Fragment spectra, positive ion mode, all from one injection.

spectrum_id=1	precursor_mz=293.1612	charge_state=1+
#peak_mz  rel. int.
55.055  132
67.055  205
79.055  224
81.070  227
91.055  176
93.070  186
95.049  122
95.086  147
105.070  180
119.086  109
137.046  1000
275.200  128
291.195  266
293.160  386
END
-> By mass alone: 105.070 C8H9+, 95.086 C7H11+, 93.070 C7H9+, 91.055 C7H7+, 81.070 C6H9+, 79.055 C6H7+, 67.055 C5H7+, 55.055 C4H7+. tR 2.5 min.

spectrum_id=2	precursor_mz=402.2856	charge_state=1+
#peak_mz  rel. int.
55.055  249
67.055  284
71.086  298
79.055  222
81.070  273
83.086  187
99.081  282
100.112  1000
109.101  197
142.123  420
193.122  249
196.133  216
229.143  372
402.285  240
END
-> Candidate ion formulas, none certain: C21H40NO6+ (score 0.80, explains 96%). Top candidate: [M+H]+ of C21H39NO6. If C21H40NO6+: main product ions: 229.143 C12H21O4+, 142.123 C8H16NO+, 100.112 C6H14N+, 71.086 C5H11+. tR 2.5 min.

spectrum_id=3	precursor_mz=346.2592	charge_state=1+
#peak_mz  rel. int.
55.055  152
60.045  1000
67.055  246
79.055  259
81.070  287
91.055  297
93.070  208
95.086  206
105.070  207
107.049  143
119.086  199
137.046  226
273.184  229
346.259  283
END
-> Best ion formula, uncertain: C18H36NO5+. A better scan would help confirm this. tR 2.5 min.

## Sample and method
Source: Mus musculus
Instrument: Q Exactive Plus
Preparation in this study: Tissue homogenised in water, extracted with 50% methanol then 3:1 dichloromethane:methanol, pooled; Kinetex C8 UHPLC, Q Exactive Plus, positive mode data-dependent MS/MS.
Sample: method: C8 column, positive mode, Q Exactive Plus; time: 17 days after infection; material: oesophagus; treatment: infected, benznidazole; strain: C3H/HeJ; health: acute Chagas disease
Title: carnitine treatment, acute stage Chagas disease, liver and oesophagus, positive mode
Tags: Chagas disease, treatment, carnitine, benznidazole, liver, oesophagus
